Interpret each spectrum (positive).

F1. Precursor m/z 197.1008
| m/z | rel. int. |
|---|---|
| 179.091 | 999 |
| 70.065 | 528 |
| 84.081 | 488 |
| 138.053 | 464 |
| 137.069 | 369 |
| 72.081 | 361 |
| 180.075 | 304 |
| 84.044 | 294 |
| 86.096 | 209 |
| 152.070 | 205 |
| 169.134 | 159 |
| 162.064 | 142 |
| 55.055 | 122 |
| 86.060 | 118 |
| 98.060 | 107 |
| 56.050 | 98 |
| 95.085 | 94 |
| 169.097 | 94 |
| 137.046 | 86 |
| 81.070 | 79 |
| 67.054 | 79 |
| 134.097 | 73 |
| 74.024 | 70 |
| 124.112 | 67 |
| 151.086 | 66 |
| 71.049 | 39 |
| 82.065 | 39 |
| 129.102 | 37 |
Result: [M+Na]+ of C6H14N4O2, probably Arginine, NC(N)=NCCCC(N)C(=O)O. Class: Carboxylic acids and derivatives. Confidence 0.78. Retention time: 20 s.
Candidates for C6H14N4O2 [M+Na]+, with the chance of each: Arginine, NC(N)=NCCCC(N)C(=O)O (78%) | not listed (22%)
Peak formulas, by exact mass: 180.075: C6H11N3NaO2+ (NH3 lost) | 179.091: C6H12N4NaO+ (H2O lost) | 138.053: C5H9NNaO2+ (CH5N3 lost) | 137.069: C5H10N2NaO+ (CH4N2O lost) | 98.060: C5H8NO+ (CH6N3NaO lost) | 86.096: C5H12N+ | 86.060: C4H8NO+ | 84.081: C5H10N+ | 84.044: C4H6NO+ | 74.024: C2H4NO2+ | 72.081: C4H10N+ | 70.065: C4H8N+ | 56.050: C3H6N+ | 55.055: C4H7+

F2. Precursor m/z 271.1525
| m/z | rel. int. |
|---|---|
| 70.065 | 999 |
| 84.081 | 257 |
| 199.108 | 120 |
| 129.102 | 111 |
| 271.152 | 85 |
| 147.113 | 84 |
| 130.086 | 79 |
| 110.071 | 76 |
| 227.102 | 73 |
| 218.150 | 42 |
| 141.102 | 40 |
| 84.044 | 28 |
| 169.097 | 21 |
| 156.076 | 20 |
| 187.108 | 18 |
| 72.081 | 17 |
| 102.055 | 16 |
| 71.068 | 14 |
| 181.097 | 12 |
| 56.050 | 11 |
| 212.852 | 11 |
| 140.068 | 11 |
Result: Ranked ion formulas (unconfirmed): C8H24N4O4P+, score 0.17. Small ions: 147.113 C6H15N2O2+, 129.102 C6H13N2O+, 110.071 C5H8N3+, 84.081 C5H10N+, 70.065 C4H8N+. Often a marker: 84.081 (lysine or pipecolate immonium), 70.065 (proline immonium); isomers are possible. Retention time: 19 s.

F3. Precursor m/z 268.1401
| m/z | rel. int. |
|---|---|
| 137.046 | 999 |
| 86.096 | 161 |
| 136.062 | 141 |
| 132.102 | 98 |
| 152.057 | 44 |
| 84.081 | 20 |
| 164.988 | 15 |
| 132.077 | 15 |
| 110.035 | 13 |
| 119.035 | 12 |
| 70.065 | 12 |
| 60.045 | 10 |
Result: Likely formula C11H17N5O3 ([M+H]+, ion C11H18N5O3+). Class: Carboxylic acids and derivatives. Confidence 0.90. Retention time: 21 s.
Peak formulas, by exact mass: 152.057: C5H6N5O+ | 137.046: C5H5N4O+ | 136.062: C5H6N5+ | 132.102: C6H14NO2+ | 86.096: C5H12N+

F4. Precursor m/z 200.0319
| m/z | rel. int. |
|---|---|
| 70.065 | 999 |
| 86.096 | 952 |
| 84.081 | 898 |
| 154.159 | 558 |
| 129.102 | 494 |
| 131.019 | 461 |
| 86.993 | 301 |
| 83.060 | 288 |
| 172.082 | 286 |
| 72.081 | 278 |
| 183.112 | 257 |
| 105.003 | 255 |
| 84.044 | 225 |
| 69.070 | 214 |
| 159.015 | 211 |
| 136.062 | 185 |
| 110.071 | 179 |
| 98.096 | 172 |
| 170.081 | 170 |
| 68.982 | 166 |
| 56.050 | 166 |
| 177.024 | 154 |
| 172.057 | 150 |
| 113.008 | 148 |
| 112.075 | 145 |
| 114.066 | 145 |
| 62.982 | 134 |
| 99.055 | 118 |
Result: Small ions: 136.062 C5H6N5+, 83.060 C4H7N2+, 56.050 C3H6N+. Often a marker: 136.062 (protonated adenine); isomers are possible. Retention time: 19 s.

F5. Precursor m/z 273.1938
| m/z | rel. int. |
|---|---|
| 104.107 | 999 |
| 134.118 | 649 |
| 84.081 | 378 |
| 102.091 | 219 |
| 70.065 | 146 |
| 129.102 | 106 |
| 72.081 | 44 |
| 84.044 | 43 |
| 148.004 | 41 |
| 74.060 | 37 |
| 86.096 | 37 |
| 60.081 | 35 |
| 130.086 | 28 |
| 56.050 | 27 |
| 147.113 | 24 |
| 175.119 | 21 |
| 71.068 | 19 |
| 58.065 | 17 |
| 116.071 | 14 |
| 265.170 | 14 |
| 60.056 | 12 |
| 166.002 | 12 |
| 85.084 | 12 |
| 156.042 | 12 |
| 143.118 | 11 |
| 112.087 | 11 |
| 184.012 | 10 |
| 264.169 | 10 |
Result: Small ions: 134.118 C6H16NO2+, 129.102 C6H13N2O+, 104.107 C5H14NO+, 102.091 C5H12NO+, 84.081 C5H10N+, 70.065 C4H8N+. Often a marker: 104.107 (choline), 84.081 (lysine or pipecolate immonium); isomers are possible. Retention time: 18 s.

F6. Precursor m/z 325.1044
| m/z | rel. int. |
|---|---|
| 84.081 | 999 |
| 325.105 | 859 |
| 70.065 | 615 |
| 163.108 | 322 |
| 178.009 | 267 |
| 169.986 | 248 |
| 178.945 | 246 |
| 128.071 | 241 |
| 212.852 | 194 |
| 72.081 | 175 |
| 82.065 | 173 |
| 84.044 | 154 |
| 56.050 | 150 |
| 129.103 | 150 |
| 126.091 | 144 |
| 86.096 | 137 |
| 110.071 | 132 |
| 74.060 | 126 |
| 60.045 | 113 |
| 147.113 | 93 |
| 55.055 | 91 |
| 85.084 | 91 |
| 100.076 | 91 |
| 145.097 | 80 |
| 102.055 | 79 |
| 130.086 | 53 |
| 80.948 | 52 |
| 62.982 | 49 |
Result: Small ions: 163.108 C6H15N2O3+, 145.097 C6H13N2O2+, 130.086 C6H12NO2+, 129.103 C6H13N2O+, 128.071 C6H10NO2+, 126.091 C7H12NO+, 110.071 C5H8N3+, 102.055 C4H8NO2+, 100.076 C5H10NO+, 86.096 C5H12N+, 84.081 C5H10N+, 84.044 C4H6NO+, 82.065 C5H8N+, 74.060 C3H8NO+, 72.081 C4H10N+, 70.065 C4H8N+, 60.045 C2H6NO+, 56.050 C3H6N+, 55.055 C4H7+. Often a marker: 84.081 (lysine or pipecolate immonium), 84.044 (glutamate or glutamine fragment), 70.065 (proline immonium); isomers are possible. Retention time: 25 s.

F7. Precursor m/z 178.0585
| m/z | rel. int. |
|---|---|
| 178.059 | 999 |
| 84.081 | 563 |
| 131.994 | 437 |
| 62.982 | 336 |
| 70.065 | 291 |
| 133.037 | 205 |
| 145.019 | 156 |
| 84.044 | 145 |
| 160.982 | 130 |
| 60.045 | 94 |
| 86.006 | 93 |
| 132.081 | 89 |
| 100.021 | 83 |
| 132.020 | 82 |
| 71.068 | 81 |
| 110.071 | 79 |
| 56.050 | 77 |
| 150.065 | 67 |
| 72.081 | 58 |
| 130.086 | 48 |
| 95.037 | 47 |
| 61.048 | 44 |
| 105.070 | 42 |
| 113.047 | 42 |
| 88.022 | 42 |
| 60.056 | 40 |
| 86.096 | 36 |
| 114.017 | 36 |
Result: Tentative composition C6H9N3NaO2+. This scan alone may not settle the call. Retention time: 20 s.

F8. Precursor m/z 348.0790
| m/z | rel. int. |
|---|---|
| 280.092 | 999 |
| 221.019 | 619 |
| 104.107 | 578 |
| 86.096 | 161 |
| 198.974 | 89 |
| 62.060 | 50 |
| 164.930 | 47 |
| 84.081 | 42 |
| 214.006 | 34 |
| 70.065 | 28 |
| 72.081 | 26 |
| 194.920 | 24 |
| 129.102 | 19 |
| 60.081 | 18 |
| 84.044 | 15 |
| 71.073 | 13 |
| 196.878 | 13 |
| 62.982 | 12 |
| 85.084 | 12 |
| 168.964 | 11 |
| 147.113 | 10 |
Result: Small ions: 104.107 C5H14NO+, 86.096 C5H12N+, 62.060 C2H8NO+. Often a marker: 104.107 (choline), 86.096 (leucine or isoleucine immonium); isomers are possible. Retention time: 17 s.

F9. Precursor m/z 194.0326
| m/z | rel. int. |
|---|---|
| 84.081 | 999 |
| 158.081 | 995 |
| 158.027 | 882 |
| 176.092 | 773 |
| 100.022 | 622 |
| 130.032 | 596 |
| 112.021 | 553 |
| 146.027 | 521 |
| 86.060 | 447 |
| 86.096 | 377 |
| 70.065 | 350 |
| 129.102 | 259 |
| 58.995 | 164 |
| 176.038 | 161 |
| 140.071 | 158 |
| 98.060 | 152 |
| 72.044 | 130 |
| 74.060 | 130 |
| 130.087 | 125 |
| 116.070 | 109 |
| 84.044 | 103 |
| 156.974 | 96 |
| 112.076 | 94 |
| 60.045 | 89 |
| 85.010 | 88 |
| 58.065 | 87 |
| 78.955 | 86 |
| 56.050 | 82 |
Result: Ion formula C6H9KN3O2+; adduct and structure open. This ion alone may not settle the call. Much of the strong signal is not assigned to this ion. Retention time: 17 s.

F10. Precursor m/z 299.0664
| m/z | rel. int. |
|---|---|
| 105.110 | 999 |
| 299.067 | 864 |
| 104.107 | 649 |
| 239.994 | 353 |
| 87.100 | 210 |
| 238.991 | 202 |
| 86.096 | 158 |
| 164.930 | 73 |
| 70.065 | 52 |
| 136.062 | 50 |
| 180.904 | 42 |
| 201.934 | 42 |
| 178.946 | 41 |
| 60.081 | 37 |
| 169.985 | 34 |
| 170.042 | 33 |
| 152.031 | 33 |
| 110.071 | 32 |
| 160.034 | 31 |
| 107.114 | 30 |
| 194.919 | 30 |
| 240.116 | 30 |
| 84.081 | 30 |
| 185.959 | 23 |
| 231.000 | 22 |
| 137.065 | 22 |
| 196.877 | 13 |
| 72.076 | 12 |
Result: Precursor loses C3H9N to 239.994. Small ions: 136.062 C5H6N5+, 86.096 C5H12N+, 70.065 C4H8N+. Often a marker: 86.096 (leucine or isoleucine immonium); isomers are possible. Retention time: 17 s.

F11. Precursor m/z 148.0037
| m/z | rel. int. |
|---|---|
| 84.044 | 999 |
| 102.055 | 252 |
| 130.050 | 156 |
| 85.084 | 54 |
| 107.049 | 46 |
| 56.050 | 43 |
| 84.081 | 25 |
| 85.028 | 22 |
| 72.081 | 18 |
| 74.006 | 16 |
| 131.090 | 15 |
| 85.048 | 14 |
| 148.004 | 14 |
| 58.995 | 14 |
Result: Ion formula C2H7NNaO3S+; adduct and structure open. This ion alone may not settle the call. Much of the strong signal is not assigned to this ion. Retention time: 24 s.

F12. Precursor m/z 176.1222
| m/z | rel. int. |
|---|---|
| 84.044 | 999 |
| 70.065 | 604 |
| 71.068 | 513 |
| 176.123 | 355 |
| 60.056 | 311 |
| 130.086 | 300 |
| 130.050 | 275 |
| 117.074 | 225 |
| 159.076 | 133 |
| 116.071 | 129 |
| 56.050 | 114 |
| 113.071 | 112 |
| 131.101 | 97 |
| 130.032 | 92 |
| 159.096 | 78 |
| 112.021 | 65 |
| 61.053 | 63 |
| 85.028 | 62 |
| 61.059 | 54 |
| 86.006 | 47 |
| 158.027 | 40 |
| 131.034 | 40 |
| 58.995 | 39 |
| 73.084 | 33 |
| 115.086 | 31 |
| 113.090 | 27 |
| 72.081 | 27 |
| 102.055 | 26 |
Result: [M+H]+ of C6H14N4O2; best candidate, uncertain: Arginine, NC(N)=NCCCC(N)C(=O)O. Class: Carboxylic acids and derivatives. The selected precursor is its M+1 isotope peak. Confidence 0.65. Retention time: 25 s.

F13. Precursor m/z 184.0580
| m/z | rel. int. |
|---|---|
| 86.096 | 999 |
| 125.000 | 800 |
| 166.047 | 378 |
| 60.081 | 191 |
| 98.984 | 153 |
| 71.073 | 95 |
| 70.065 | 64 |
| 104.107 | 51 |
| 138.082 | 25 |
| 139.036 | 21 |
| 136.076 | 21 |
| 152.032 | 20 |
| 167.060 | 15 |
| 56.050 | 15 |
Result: Tentative composition C6H11NNaO4+. Retention time: 18 s.

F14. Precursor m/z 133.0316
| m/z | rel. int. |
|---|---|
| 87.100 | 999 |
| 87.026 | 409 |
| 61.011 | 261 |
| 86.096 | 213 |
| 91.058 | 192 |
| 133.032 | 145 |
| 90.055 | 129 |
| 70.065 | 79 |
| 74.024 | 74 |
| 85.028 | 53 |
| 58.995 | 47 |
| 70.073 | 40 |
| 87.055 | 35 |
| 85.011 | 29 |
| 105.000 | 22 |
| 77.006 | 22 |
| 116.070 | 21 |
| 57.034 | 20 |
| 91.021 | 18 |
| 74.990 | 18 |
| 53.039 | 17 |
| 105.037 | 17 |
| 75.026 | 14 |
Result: Precursor loses CH2O2 to 87.026. Small ions: 85.028 C4H5O2+. Retention time: 22 s.

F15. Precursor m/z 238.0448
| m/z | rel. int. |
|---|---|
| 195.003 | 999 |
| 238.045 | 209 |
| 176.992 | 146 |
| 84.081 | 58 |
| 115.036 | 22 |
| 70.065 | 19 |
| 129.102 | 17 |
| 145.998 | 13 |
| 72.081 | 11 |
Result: [M+Na]+ of C5H14NO6P; best candidate, uncertain: glycerol-3-phosphoethanolamine, NCCOP(=O)(O)OCC(O)CO. Class: Glycerophospholipids. Confidence 0.61. Retention time: 19 s.
Candidates for C5H14NO6P [M+Na]+, with the chance of each: glycerol-3-phosphoethanolamine, NCCOP(=O)(O)OCC(O)CO (61%) | not listed (39%)
Peak formulas, by exact mass: 238.045: C5H14NNaO6P+ (precursor) | 195.003: C3H9NaO6P+ (C2H5N lost) | 176.992: C3H7NaO5P+ (C2H7NO lost) | 84.081: C5H10N+

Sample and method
Source: Mus musculus
MS platform: Q Exactive
Study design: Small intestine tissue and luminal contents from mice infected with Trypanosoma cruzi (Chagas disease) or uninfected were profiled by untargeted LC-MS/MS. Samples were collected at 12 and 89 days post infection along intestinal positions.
Distance from anus: 25 cm
Material: small intestine tissue
Time: 12 days post infection
Health: Chagas disease
Method: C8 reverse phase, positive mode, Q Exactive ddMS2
Setting: jejunum
Treatment: Trypanosoma cruzi infection
Title: Mice GIMap Small-Intestine Positive
MassIVE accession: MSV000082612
